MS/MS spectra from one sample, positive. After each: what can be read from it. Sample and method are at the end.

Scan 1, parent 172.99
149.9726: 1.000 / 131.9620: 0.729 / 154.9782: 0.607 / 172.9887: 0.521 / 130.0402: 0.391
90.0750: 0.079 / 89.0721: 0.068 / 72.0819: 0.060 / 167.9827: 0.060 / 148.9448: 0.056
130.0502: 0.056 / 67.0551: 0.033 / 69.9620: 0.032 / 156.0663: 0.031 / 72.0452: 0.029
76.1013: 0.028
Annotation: Reads as inorganic or metal-containing ion. Confidence 0.80. Elutes at 593 s.

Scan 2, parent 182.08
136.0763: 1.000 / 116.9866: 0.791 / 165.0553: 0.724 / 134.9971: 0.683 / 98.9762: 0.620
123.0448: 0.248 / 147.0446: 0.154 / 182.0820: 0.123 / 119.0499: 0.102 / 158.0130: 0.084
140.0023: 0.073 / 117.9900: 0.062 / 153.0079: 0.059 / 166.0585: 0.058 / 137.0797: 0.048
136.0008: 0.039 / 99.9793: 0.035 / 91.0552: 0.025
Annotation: Small ions: 136.0763 C8H10NO+, 123.0448 C7H7O2+. Often a marker: 136.0763 (tyrosine immonium); isomers are possible. No confident formula. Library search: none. Elutes at 590 s.

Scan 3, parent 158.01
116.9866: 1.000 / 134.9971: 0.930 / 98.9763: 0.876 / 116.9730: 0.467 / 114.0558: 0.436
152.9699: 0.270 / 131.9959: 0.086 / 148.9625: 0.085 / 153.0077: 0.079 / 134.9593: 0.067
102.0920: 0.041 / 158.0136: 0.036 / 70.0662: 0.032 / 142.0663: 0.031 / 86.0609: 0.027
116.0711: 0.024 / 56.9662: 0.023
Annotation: Reads as inorganic or metal-containing ion. Confidence 0.80. Elutes at 588 s.

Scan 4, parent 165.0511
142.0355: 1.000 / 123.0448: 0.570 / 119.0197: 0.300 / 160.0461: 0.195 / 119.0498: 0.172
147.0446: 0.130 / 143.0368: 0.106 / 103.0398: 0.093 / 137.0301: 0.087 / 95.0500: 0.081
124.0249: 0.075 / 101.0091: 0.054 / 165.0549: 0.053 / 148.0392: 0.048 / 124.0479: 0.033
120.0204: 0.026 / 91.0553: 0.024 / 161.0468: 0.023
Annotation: Likely magnesium adduct ion: MgC6H9N2O2+. Confidence 0.69. Elutes at 593 s.

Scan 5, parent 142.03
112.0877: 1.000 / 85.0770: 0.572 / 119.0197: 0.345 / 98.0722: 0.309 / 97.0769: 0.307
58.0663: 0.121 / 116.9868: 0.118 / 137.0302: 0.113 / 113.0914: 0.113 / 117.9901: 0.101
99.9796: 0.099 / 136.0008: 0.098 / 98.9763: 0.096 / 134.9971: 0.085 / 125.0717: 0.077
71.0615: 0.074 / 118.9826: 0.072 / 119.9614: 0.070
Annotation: No confident formula. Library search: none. Elutes at 563 s.

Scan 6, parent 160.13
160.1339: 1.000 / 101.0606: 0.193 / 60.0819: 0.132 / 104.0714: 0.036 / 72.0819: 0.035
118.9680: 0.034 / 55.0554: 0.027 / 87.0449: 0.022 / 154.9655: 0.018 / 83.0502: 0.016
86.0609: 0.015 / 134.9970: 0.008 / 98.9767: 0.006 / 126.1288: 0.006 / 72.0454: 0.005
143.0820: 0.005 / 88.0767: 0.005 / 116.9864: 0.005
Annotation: No confident formula. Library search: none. Elutes at 579 s.

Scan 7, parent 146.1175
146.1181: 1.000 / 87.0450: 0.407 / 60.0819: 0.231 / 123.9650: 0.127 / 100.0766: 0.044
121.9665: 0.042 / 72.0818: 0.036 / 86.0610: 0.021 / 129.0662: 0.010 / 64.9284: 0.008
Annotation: Small ions: 100.0766 C5H10NO+, 87.0450 C4H7O2+, 86.0610 C4H8NO+, 72.0818 C4H10N+. No confident formula. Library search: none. Elutes at 585 s.

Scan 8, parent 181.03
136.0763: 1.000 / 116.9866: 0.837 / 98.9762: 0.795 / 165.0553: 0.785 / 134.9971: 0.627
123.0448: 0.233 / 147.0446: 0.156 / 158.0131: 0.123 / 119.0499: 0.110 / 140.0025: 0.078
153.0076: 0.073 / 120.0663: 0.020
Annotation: Likely calcium adduct ion: CaC9H10Na+. Confidence 0.95. Elutes at 594 s.

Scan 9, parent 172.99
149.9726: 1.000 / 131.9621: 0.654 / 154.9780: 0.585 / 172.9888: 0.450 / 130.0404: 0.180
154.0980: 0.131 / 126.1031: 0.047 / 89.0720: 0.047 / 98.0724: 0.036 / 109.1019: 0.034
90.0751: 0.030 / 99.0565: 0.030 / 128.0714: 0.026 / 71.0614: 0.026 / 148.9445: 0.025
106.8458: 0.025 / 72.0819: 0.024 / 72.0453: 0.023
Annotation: Reads as inorganic or metal-containing ion. Confidence 0.80. Elutes at 571 s.

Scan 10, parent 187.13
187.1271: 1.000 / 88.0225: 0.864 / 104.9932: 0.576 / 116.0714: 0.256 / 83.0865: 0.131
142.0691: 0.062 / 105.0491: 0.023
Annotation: No confident formula. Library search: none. Elutes at 576 s.

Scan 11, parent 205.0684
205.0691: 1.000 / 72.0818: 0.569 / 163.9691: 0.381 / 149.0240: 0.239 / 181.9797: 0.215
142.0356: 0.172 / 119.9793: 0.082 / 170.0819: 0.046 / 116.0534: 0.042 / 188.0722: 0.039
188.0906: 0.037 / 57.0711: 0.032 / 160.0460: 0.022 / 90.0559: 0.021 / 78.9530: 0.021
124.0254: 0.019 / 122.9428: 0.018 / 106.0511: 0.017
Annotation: No confident formula. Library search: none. Elutes at 565 s.

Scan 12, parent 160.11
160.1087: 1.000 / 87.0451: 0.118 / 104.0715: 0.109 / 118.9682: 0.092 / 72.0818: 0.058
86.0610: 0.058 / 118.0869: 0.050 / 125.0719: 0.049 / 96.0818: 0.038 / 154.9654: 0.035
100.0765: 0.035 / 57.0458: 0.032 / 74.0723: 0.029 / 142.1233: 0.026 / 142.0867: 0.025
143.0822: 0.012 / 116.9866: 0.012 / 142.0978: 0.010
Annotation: Small ions: 118.0869 C5H12NO2+, 104.0715 C4H10NO2+, 100.0765 C5H10NO+, 96.0818 C6H10N+, 87.0451 C4H7O2+, 86.0610 C4H8NO+, 74.0723 C2H8N3+, 72.0818 C4H10N+. No confident formula. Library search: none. Elutes at 568 s.

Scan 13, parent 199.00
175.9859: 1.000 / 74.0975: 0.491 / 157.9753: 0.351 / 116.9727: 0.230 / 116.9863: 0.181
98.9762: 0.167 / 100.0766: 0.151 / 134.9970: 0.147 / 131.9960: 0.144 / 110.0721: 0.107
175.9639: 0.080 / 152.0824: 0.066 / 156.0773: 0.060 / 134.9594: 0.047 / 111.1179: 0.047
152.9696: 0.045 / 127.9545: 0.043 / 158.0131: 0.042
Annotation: Reads as metal adduct ion. Confidence 0.70. Elutes at 585 s.

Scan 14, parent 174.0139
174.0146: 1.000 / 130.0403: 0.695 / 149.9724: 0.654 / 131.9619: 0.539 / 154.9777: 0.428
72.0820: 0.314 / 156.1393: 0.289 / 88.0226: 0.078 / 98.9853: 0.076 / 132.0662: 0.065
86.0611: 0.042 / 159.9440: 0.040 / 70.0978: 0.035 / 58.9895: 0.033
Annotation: No confident formula. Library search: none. Elutes at 568 s.

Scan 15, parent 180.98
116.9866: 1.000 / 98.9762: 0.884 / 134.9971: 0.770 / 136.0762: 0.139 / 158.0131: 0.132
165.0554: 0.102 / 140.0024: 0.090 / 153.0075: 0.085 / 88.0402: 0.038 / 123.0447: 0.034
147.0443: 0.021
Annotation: Likely calcium adduct ion: CaC4H3N3O3+. Confidence 0.65. Elutes at 589 s.

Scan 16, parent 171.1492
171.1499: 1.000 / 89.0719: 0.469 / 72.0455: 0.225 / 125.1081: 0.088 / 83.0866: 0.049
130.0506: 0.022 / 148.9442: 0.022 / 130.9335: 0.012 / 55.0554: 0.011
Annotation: Small ions: 125.1081 C7H13N2+, 89.0719 C3H9N2O+, 83.0866 C6H11+, 72.0455 C3H6NO+. No confident formula. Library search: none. Elutes at 593 s.

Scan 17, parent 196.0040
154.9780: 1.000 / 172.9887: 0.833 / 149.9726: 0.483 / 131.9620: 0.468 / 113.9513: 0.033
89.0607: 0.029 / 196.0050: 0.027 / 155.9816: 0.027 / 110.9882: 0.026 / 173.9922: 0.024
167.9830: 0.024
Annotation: Reads as inorganic or metal-containing ion. Confidence 0.80. Elutes at 589 s.

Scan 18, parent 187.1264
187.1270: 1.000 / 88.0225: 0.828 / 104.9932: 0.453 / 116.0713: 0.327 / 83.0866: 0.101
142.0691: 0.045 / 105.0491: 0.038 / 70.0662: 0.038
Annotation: Small ions: 83.0866 C6H11+. No confident formula. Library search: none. Elutes at 586 s.

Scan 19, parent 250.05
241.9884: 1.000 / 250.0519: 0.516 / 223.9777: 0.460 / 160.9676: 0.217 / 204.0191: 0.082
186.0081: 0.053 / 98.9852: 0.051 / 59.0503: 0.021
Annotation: Reads as inorganic or metal-containing ion. Confidence 0.80. Elutes at 569 s.

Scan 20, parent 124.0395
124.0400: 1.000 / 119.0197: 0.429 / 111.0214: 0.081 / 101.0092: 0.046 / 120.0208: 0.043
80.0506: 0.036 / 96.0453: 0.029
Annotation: Small ions: 96.0453 C5H6NO+, 80.0506 C5H6N+. No confident formula. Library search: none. Elutes at 580 s.

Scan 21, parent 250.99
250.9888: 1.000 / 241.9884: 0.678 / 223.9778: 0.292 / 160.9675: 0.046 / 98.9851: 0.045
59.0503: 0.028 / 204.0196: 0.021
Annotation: Reads as inorganic or metal-containing ion. Confidence 0.80. Elutes at 570 s.

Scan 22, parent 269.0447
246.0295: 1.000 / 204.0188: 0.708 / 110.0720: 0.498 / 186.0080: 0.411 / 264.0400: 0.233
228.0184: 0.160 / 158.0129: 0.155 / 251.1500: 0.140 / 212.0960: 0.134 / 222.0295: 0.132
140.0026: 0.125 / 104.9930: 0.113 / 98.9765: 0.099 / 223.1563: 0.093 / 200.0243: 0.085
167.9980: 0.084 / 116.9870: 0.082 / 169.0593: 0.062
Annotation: Reads as metal adduct ion. Confidence 0.63. Elutes at 570 s.

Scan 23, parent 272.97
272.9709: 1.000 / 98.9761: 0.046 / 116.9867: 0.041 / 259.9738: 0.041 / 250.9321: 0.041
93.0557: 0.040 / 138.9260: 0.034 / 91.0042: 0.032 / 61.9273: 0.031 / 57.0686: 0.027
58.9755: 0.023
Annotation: Reads as inorganic or metal-containing ion. Confidence 0.65. Elutes at 575 s.

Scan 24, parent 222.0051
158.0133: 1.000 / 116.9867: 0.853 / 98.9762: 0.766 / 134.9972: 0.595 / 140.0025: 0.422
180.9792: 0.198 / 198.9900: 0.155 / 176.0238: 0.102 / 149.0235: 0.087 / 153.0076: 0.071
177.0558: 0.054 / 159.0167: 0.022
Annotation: Likely calcium adduct ion: CaC6H9NO4Na+. Confidence 0.94. Elutes at 569 s.

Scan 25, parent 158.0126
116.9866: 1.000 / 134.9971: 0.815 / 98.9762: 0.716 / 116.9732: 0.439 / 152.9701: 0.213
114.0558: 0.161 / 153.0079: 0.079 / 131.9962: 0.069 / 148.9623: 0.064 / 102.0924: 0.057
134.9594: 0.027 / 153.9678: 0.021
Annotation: Reads as inorganic or metal-containing ion. Confidence 0.80. Elutes at 578 s.

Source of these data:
Source: Avena barbata
Acquired on: Q Exactive
Preparation in this study: Root exudates extracted with methanol; LC-MS/MS on Q Exactive in positive ionization mode.
Run details: extract: methanol; method: positive mode, MS/MS, Q Exactive; material: root exudate; time: 9 weeks; setting: hydroponic culture
Study: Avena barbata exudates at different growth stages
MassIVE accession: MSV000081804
